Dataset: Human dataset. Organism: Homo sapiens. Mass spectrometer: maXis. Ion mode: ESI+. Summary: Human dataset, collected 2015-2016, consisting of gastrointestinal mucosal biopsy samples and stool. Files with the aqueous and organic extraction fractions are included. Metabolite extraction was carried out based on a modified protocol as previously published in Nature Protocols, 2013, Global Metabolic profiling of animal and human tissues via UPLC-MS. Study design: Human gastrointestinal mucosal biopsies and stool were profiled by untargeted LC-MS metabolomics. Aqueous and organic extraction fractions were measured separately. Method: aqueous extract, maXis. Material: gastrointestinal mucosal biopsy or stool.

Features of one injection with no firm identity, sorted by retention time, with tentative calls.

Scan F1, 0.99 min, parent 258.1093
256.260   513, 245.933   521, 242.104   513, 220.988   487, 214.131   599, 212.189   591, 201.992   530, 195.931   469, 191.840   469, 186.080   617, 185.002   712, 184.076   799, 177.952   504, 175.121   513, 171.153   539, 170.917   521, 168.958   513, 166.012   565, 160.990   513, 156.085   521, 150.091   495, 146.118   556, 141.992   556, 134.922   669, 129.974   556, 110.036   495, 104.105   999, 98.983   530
The ion is C8H21NO6P+. This scan alone may not settle the call. Much of the strong signal is not assigned to this ion.

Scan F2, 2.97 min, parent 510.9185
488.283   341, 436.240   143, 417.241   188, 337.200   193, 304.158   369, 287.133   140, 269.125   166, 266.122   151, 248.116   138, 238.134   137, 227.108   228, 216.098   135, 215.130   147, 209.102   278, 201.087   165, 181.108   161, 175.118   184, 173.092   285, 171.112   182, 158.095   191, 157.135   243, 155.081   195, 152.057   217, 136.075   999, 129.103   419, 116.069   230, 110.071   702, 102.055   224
By mass alone: 157.135 C8H17N2O+, 102.055 C4H8NO2+. No confident formula. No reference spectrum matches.

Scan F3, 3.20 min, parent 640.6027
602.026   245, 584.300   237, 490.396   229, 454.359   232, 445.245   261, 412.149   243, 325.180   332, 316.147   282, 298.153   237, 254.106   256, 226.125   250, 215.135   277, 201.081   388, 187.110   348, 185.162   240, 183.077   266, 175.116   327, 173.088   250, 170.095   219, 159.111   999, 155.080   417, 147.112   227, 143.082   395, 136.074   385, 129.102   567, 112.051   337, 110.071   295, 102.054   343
By mass alone: 147.112 C6H15N2O2+, 102.054 C4H8NO2+. No confident formula. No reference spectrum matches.

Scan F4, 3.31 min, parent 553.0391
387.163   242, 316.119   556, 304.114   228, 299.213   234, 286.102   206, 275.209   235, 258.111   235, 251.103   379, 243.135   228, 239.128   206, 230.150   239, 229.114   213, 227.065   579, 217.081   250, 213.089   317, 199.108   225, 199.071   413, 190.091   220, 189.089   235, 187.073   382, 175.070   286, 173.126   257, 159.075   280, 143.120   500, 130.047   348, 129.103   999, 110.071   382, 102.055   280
By mass alone: 102.055 C4H8NO2+. No confident formula. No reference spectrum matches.

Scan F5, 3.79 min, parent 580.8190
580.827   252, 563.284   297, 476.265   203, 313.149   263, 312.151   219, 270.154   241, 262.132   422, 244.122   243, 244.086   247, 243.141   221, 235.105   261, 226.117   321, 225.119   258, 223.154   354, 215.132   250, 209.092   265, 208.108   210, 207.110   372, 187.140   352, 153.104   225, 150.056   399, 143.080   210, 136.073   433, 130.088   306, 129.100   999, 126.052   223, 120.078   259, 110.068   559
By mass alone: 153.104 C8H13N2O+, 130.088 C6H12NO2+. No confident formula. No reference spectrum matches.

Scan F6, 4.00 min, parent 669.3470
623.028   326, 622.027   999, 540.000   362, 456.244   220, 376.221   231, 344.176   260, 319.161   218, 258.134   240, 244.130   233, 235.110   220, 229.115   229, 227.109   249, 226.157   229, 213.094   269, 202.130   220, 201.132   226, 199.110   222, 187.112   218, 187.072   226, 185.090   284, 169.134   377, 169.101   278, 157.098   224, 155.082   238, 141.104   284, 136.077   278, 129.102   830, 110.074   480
By mass alone: 141.104 C7H13N2O+, 136.077 C8H10NO+. Often a marker: 136.077 (tyrosine immonium); isomers are possible. No confident formula. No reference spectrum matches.

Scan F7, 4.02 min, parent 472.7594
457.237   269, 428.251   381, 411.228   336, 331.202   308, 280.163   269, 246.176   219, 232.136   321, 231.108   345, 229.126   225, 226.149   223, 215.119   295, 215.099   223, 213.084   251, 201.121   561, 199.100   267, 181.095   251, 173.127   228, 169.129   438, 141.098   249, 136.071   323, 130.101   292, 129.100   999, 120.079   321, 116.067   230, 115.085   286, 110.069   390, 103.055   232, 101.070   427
By mass alone: 103.055 C8H7+, 101.070 C4H9N2O+. No confident formula. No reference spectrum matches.

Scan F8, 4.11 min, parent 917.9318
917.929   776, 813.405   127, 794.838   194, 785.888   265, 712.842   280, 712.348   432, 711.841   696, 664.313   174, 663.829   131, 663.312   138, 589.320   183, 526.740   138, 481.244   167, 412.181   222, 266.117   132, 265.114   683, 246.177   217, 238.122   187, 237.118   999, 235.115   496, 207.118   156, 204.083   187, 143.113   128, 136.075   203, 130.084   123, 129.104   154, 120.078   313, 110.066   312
Mass differences fit C5H8O4 to 785.888. No confident formula. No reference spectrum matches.

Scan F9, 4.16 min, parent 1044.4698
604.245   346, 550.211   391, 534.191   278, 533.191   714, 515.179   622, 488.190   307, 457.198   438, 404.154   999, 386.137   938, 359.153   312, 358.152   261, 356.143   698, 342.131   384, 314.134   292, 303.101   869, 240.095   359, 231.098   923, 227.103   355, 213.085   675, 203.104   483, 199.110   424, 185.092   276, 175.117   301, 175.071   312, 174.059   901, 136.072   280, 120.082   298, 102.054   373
By mass alone: 102.054 C4H8NO2+. No confident formula. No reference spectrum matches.

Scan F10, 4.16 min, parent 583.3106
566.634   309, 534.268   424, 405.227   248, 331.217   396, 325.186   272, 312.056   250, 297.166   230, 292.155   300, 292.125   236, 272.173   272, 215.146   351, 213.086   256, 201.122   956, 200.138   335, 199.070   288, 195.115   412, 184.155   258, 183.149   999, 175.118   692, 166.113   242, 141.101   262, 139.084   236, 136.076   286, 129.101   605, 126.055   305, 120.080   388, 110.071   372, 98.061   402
No confident formula. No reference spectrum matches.

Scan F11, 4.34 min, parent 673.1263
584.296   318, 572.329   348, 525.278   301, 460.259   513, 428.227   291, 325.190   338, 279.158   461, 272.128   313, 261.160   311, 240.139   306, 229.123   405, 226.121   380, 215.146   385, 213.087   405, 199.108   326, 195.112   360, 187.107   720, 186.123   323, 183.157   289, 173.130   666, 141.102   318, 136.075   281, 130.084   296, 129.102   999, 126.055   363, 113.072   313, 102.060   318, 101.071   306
By mass alone: 113.072 C5H9N2O+, 101.071 C4H9N2O+. No confident formula. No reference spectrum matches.

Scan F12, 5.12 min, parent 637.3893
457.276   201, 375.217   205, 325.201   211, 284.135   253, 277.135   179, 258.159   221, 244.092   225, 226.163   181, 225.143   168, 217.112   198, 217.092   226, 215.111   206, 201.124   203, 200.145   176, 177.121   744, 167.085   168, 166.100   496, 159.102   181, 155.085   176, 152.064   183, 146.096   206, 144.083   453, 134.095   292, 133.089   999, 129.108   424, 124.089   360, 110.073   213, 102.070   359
By mass alone: 146.096 C10H12N+. No confident formula. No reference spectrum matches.

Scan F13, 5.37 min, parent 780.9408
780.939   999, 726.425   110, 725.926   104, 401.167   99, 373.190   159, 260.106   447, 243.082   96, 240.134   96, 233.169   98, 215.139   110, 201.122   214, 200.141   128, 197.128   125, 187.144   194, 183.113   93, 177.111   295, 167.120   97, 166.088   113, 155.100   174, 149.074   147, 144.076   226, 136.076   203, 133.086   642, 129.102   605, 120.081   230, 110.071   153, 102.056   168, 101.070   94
By mass alone: 144.076 C5H10N3O2+, 102.056 C4H8NO2+, 101.070 C4H9N2O+. No confident formula. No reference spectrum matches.

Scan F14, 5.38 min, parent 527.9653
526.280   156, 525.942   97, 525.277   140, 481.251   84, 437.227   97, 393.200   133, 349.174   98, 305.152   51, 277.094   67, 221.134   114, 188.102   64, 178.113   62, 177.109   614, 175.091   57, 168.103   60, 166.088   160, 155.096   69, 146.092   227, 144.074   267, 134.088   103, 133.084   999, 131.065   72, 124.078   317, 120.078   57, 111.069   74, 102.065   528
By mass alone: 146.092 C5H12N3O2+, 102.065 C3H8N3O+. No confident formula. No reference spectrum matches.

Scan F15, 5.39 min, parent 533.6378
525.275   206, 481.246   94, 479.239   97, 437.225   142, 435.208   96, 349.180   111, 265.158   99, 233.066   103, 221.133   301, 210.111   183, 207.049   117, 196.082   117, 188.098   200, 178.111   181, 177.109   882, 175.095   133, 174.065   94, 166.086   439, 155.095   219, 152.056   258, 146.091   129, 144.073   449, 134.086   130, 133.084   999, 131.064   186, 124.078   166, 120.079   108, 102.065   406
By mass alone: 146.091 C5H12N3O2+, 102.065 C3H8N3O+. No confident formula. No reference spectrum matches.

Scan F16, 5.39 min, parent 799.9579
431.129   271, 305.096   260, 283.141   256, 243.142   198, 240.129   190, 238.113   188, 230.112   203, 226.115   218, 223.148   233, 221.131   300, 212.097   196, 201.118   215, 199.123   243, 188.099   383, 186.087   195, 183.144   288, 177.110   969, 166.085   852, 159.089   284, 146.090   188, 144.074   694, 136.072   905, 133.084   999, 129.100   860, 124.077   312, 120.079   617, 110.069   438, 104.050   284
By mass alone: 124.077 C7H10NO+, 104.050 C7H6N+. No confident formula. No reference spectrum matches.

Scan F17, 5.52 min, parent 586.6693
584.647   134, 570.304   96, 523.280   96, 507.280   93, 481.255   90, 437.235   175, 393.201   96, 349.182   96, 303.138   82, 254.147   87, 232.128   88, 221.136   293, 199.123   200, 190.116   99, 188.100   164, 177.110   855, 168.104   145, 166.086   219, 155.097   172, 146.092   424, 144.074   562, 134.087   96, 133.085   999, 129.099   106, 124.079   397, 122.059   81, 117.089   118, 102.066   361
By mass alone: 168.104 C9H14NO2+, 146.092 C5H12N3O2+. No confident formula. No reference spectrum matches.

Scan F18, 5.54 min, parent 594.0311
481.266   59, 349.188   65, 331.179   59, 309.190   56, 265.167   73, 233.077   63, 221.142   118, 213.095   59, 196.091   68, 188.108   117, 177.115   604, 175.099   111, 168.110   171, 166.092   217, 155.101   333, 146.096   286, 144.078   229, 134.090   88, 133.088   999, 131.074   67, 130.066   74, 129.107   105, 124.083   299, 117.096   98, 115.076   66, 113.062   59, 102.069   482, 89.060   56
By mass alone: 130.066 C9H8N+, 115.076 C6H11O2+, 89.060 C4H9O2+. No confident formula. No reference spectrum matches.

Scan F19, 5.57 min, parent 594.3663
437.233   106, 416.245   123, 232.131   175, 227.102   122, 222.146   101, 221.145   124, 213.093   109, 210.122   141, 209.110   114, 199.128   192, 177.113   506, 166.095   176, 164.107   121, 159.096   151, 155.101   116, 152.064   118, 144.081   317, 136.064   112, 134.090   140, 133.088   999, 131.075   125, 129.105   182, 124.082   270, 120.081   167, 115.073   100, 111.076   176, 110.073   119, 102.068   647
By mass alone: 144.081 C10H10N+. No confident formula. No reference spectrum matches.
